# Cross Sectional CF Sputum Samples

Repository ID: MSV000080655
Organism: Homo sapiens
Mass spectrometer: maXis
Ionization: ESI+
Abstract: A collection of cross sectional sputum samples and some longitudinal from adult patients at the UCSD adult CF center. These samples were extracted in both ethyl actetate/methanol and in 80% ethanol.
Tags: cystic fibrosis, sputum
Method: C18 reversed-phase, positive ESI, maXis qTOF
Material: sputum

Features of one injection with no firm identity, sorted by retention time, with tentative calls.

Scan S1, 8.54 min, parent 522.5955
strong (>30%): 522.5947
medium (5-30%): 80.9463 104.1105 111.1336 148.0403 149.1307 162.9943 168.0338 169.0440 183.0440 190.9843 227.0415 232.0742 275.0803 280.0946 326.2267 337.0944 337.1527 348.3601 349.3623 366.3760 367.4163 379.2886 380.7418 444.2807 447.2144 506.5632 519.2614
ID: Tentative composition C36H76N+. Much of the strong signal is not assigned to this ion.

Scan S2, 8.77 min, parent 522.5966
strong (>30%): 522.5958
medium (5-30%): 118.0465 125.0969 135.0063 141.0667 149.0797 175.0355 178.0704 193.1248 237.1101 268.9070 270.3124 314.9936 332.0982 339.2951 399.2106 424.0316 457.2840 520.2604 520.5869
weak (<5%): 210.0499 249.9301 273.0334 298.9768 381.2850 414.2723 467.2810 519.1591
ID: Tentative composition C36H76N+.

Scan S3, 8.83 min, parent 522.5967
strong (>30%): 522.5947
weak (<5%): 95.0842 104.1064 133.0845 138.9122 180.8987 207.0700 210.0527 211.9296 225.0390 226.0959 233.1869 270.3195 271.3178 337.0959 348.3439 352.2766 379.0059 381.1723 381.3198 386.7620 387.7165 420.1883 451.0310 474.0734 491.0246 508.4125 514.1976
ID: Tentative composition C36H76N+.

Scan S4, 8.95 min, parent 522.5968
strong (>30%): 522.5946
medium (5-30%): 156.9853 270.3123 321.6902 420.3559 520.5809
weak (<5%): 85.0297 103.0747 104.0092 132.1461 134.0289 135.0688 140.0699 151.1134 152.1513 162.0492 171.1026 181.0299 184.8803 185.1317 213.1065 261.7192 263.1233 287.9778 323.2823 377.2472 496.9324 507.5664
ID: Tentative composition C36H76N+.

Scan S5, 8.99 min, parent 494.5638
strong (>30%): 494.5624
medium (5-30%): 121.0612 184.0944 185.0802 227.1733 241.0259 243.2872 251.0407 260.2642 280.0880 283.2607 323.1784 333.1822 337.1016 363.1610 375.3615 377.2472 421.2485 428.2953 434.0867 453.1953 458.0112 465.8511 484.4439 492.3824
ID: Tentative composition C34H72N+. A better scan would help confirm this. Much of the strong signal is not assigned to this ion.

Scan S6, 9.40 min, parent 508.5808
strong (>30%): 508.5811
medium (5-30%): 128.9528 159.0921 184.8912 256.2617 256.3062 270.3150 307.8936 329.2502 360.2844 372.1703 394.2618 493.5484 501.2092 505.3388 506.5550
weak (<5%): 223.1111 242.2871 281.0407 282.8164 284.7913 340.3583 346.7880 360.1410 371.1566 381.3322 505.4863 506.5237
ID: Tentative composition C35H74N+.

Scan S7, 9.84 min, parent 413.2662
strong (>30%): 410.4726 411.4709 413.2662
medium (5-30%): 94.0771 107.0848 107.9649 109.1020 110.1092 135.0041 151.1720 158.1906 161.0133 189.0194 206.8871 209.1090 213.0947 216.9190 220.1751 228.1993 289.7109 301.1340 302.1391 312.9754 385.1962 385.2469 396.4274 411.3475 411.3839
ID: Tentative composition C24H38NaO4+. A better scan would help confirm this. Much of the strong signal is not assigned to this ion.

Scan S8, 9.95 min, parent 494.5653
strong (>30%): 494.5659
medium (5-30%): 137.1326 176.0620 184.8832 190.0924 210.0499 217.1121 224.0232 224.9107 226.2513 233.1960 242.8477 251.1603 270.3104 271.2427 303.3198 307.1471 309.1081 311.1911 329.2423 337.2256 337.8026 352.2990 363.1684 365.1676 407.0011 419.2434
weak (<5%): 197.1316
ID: Tentative composition C34H72N+.

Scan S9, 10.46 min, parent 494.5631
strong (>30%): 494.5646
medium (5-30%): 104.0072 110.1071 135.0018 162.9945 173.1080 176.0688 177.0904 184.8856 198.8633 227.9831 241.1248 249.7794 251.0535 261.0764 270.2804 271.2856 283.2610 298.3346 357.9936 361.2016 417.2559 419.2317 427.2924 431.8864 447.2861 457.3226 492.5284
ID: Tentative composition C34H72N+. A better scan would help confirm this. Much of the strong signal is not assigned to this ion.

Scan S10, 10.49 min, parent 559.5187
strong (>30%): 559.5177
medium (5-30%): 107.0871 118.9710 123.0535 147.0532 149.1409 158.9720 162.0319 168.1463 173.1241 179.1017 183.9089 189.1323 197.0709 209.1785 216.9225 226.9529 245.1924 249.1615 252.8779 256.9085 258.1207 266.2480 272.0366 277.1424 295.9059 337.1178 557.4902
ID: Tentative composition C34H68N2NaO2+. This ion alone may not settle the call.

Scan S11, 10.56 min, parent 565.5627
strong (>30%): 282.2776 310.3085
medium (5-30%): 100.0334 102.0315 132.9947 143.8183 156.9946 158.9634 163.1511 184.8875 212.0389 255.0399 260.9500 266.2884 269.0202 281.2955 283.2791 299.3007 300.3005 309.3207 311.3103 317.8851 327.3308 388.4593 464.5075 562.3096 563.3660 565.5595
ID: Tentative composition C36H73N2O2+. A better scan would help confirm this. Estimated probability 0.77.
Ranked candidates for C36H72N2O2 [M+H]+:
- N-[2-(hexadecanoylamino)ethyl]octadecanamide, CCCCCCCCCCCCCCCCCC(=O)NCCNC(=O)CCCCCCCCCCCCCCC (0.25)
- N-[4-(hexadecanoylamino)butyl]hexadecanamide, CCCCCCCCCCCCCCCC(=O)NCCCCNC(=O)CCCCCCCCCCCCCCC (0.16)
- N-[3-(hexadecanoylamino)butyl]hexadecanamide, CCCCCCCCCCCCCCCC(=O)NCCC(C)NC(=O)CCCCCCCCCCCCCCC (0.03)
- something else (0.56)
Annotated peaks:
- 281.2955 C18H37N2+
- 282.2776 C18H36NO+
- 310.3085 C20H40NO+

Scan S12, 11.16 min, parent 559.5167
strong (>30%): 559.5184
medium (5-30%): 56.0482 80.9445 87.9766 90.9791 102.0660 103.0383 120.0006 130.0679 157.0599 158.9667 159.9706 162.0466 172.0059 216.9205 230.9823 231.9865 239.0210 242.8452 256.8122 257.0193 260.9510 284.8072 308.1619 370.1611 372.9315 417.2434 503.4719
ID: Tentative composition C34H68N2NaO2+. This ion alone may not settle the call. Much of the strong signal is not assigned to this ion.

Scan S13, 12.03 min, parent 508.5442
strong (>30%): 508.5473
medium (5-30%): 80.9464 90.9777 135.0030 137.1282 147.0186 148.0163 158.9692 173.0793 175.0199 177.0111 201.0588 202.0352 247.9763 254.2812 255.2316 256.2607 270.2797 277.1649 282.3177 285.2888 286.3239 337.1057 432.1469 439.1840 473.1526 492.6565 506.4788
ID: Tentative composition C34H70NO+. A better scan would help confirm this.

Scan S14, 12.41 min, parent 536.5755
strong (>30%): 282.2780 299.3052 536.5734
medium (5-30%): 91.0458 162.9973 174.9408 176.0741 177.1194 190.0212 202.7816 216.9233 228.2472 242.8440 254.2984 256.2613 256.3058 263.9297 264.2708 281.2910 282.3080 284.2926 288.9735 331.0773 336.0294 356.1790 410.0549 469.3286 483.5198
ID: Tentative composition C36H74NO+. Much of the strong signal is not assigned to this ion.

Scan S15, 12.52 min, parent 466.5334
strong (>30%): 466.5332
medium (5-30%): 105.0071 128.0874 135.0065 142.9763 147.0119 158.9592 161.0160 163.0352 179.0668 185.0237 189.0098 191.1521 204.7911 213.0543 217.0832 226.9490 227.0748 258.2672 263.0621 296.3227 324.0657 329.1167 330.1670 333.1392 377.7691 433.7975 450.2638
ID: Tentative composition C32H68N+. A better scan would help confirm this.

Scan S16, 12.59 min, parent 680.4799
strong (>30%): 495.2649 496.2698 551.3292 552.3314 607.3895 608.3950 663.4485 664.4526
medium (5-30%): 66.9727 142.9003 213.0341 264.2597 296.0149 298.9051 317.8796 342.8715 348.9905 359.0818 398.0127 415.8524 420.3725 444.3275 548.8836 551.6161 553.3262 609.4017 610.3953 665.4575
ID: Tentative composition C42H67NO4P+. Class: Organic phosphoric acids and derivatives. Estimated probability 0.63.
Annotated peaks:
- 444.3275 C31H42NO+
- 495.2649 C30H40O4P+
- 551.3292 C34H48O4P+
- 607.3895 C38H56O4P+ (loss of C4H11N)
- 664.4526 C41H63NO4P+ (loss of CH4)
